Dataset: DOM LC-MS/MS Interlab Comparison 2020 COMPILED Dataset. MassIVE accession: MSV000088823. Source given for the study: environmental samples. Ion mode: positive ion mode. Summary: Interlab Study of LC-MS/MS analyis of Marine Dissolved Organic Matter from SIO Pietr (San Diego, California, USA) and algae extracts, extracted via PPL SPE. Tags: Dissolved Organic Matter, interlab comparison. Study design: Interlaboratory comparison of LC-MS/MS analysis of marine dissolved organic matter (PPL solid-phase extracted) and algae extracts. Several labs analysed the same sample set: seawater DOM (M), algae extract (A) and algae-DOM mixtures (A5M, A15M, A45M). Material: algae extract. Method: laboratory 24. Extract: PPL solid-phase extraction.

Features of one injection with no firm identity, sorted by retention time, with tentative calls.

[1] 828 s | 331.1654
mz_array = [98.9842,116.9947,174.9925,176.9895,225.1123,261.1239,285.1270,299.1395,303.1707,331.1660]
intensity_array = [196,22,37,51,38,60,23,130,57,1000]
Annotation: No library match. Formula: undetermined. Losses from the precursor: CO to 303.1707, CH4O to 299.1395.

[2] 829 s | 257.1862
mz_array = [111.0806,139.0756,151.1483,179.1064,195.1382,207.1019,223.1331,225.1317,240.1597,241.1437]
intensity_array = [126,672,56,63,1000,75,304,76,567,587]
label = ["C7H11O+","C8H11O2+","C11H19+","C11H15O2+","C12H19O2+","","","","C13H22NO3+",""]
Annotation: Likely formula C13H21NO3 ([M+NH4]+, ion C13H25N2O3+). Estimated probability 0.82.

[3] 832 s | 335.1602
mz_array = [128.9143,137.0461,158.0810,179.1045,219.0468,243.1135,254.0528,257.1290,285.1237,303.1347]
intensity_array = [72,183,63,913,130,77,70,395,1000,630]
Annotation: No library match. Formula: undetermined. Losses from the precursor: CH4O to 303.1347. Small ions: 158.0810 C7H12NO3+, 137.0461 C5H5N4O+.

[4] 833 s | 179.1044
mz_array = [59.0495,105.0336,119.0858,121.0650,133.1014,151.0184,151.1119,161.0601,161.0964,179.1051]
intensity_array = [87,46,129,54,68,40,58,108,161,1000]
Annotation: Composition C9H16NaO2+; not identified further. This ion alone may not settle the call.

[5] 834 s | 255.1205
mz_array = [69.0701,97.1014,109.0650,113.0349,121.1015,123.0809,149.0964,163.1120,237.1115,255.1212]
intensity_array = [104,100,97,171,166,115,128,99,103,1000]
label = ["C5H9+","C7H13+","C7H9O+","","","C8H11O+","C10H13O+","C11H15O+","","precursor"]
Annotation: Likely formula C11H20O5 ([M+Na]+, ion C11H20NaO5+). This ion alone may not settle the call. Estimated probability 0.84.

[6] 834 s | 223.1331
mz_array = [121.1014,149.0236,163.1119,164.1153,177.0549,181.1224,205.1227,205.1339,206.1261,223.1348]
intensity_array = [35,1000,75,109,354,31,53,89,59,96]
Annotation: Likely formula C13H18O3 ([M+H]+, ion C13H19O3+). Some main peaks are unassigned, so the spectrum may be mixed.

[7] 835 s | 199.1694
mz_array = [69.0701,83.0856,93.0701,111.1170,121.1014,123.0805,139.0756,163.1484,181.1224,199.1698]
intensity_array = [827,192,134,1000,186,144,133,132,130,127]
label = ["C5H9+","C6H11+","C7H9+","C8H15+","","","","C12H19+","","precursor"]
Annotation: Likely formula C12H22O2 ([M+H]+, ion C12H23O2+). Estimated probability 0.85.
Ranked candidates for C12H22O2 [M+H]+: 5-Dodecanolide, CCCCCCCC1CCCC(=O)O1 16%; [(E)-6-methylhept-4-enyl] 2-methylpropanoate, CC(C)C=CCCCOC(=O)C(C)C 4%; CCCCC=CCCOC(=O)C(C)C (in silico) 3%; not listed 77%

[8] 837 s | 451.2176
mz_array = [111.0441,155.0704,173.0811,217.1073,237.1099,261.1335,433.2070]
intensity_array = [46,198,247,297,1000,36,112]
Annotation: Likely formula C20H34O11 ([M+H]+, ion C20H35O11+).

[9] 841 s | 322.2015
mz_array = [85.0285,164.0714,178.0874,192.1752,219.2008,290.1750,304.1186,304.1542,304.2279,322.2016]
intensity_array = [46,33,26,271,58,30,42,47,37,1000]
label = ["C4H5O2+","C9H10NO2+","C10H12NO2+","C13H22N+","","C17H24NO3+","","","","precursor"]
Annotation: Likely formula C18H27NO4 ([M+H]+, ion C18H28NO4+). Estimated probability 0.72.

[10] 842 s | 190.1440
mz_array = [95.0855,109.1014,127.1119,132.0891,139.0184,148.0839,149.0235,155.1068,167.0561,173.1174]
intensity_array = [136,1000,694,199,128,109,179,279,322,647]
label = ["C7H11+","C8H13+","C8H15O+","","","","","C9H15O2+","","C9H17O3+"]
Annotation: Likely formula C9H16O3 ([M+NH4]+, ion C9H20NO3+). Estimated probability 0.88.

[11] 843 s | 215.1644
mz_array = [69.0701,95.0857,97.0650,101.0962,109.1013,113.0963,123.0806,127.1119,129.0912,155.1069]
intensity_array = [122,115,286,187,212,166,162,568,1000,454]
label = ["C5H9+","C7H11+","C6H9O+","C6H13O+","C8H13+","C7H13O+","","C8H15O+","C7H13O2+","C9H15O2+"]
Annotation: Likely formula C12H22O3 ([M+H]+, ion C12H23O3+). Estimated probability 0.82.

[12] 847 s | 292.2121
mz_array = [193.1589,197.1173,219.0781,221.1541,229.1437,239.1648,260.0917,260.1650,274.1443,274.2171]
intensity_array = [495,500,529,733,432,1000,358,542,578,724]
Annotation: Composition C14H30NO5+; not identified further. This ion alone may not settle the call.

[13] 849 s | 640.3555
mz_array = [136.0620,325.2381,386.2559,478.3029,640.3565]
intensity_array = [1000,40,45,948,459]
label = ["C5H6N5+","C19H33O4+","C21H32N5O2+","C24H40N5O5+","precursor"]
Annotation: Ion formula probably C30H50N5O10+. Estimated probability 0.51.

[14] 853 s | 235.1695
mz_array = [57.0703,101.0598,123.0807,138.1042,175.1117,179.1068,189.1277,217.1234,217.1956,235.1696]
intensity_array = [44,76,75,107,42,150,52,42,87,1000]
label = ["C4H9+","C5H9O2+","C8H11O+","","C12H15O+","C11H15O2+","C13H17O+","","","precursor"]
Annotation: Likely formula C15H22O2 ([M+H]+, ion C15H23O2+). Estimated probability 0.85.
Ranked candidates for C15H22O2 [M+H]+: 3,5-Ditert-butyl-4-hydroxybenzaldehyde, CC(C)(C)c1cc(C=O)cc(C(C)(C)C)c1O 44%; 3,5-Di-tert-butylsalicylaldehyde, CC(C)(C)c1cc(C=O)c(O)c(C(C)(C)C)c1 6%; not listed 50%

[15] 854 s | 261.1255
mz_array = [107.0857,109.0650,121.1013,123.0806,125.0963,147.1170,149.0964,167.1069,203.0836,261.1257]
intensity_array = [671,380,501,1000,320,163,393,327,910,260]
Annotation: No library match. Ranked ion formulas (unconfirmed): C12H22O4P+, score 0.76; C13H22ClO3+, score 0.13. Top candidate: [M+H]+ of C12H21O4P. If C12H22O4P+: fragments: 203.0836 C9H16O3P+, 149.0964 C10H13O+, 147.1170 C11H15+, 125.0963 C8H13O+, 123.0806 C8H11O+, 109.0650 C7H9O+, 107.0857 C8H11+.

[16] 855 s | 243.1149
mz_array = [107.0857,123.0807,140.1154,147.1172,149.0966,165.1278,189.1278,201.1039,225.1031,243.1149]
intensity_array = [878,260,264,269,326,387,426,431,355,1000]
label = ["C8H11+","C8H11O+","","C11H15+","C10H13O+","C11H17O+","C13H17O+","C11H18ClO+","","precursor"]
Annotation: Ion formula probably C13H20ClO2+. Estimated probability 0.59.
Ranked candidates for C13H19ClO2 [M+H]+: 2-[2-(3-methylpent-2-enyl)-3-oxocyclopentyl]acetyl chloride, CCC(C)=CCC1C(=O)CCC1CC(=O)Cl 29%; 2-(2-hex-3-enyl-3-oxocyclopentyl)acetyl chloride, CCC=CCCC1C(=O)CCC1CC(=O)Cl 9%; 2-(2-hex-2-enyl-3-oxocyclopentyl)acetyl chloride, CCCC=CCC1C(=O)CCC1CC(=O)Cl 4%; not listed 58%

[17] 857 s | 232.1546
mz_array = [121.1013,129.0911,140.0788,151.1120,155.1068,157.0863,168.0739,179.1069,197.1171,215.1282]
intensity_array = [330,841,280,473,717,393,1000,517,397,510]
label = ["","C7H13O2+","","C10H15O+","C9H15O2+","C8H13O3+","","C11H15O2+","C11H17O3+","C11H19O4+"]
Annotation: Likely formula C11H18O4 ([M+NH4]+, ion C11H22NO4+). Estimated probability 0.96.

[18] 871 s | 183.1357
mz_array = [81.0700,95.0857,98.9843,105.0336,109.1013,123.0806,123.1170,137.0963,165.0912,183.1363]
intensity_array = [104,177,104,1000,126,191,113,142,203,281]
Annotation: Composition C9H20NaO2+; not identified further. This ion alone may not settle the call.

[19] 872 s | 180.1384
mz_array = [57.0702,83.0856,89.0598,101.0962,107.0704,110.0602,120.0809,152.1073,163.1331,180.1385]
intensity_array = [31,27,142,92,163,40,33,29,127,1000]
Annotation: Ion formula probably C11H18NO+.

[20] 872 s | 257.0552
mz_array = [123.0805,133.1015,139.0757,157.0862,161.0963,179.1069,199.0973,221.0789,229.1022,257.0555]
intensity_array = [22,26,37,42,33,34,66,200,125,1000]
label = ["C8H11O+","","C8H11O2+","C8H13O3+","","","C10H15O4+","C10H14NaO4+","","precursor"]
Annotation: Likely formula C10H15ClO4 ([M+Na]+, ion C10H15ClNaO4+). This ion alone may not settle the call. Estimated probability 0.89.

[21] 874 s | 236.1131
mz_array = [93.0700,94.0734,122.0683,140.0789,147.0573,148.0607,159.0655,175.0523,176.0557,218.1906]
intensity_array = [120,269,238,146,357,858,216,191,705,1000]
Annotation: Composition C9H18NO6+; not identified further.

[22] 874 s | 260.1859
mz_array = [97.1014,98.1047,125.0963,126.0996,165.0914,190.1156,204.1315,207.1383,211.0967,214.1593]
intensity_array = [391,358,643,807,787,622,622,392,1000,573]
label = ["C7H13+","","C8H13O+","","C10H13O2+","","","C13H19O2+","",""]
Annotation: Likely formula C13H22O4 ([M+NH4]+, ion C13H26NO4+). Estimated probability 0.79.

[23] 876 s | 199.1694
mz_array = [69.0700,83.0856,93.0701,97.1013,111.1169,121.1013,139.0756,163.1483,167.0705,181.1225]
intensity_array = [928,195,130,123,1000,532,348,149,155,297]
label = ["C5H9+","C6H11+","C7H9+","C7H13+","C8H15+","","","C12H19+","",""]
Annotation: Likely formula C12H22O2 ([M+H]+, ion C12H23O2+). Estimated probability 0.85.
Ranked candidates for C12H22O2 [M+H]+: 5-Dodecanolide, CCCCCCCC1CCCC(=O)O1 16%; oct-7-enyl 2-methylpropanoate, C=CCCCCCCOC(=O)C(C)C 4%; not listed 80%

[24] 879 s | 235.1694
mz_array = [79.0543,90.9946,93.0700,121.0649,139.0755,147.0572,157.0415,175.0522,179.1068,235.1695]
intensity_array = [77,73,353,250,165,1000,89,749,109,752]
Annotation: Ion formula probably C15H23O2+. Some main peaks are unassigned, so the spectrum may be mixed.

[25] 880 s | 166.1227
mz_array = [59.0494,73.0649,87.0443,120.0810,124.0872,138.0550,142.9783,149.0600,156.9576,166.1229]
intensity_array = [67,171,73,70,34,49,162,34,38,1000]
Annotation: Ion formula probably C10H16NO+.

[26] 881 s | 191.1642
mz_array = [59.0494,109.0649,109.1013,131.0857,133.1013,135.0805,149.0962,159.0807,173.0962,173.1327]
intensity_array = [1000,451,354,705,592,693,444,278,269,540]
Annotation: Likely formula C10H22O3 ([M+H]+, ion C10H23O3+).

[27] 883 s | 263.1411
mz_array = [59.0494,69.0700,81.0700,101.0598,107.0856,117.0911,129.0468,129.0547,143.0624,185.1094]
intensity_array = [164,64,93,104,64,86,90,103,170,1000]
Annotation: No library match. Ranked ion formulas (unconfirmed): C12H24O4P+, score 0.15. Small ions: 129.0547 C6H9O3+, 117.0911 C6H13O2+, 107.0856 C8H11+, 101.0598 C5H9O2+, 81.0700 C6H9+, 69.0700 C5H9+, 59.0494 C3H7O+.

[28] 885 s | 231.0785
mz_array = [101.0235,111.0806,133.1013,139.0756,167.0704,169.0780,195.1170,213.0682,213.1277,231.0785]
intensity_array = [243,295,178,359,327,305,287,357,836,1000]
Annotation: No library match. Formula: undetermined. Losses from the precursor: H2O to 213.0682, H3PO4 to 133.1013. Small ions: 167.0704 C9H11O3+, 139.0756 C8H11O2+, 133.1013 C10H13+, 111.0806 C7H11O+, 101.0235 C4H5O3+.

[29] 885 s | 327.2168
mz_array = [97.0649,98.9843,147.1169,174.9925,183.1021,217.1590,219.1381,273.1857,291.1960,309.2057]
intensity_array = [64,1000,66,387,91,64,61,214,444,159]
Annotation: Ion formula probably C18H31O5+. The call may need more than this one scan. Some main peaks are unassigned, so the spectrum may be mixed.

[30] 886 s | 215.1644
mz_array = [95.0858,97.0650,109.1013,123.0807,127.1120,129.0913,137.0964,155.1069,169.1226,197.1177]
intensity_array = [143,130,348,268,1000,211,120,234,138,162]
label = ["C7H11+","C6H9O+","C8H13+","","C8H15O+","C7H13O2+","C9H13O+","C9H15O2+","C10H17O2+",""]
Annotation: Likely formula C12H22O3 ([M+H]+, ion C12H23O3+). Estimated probability 0.89.
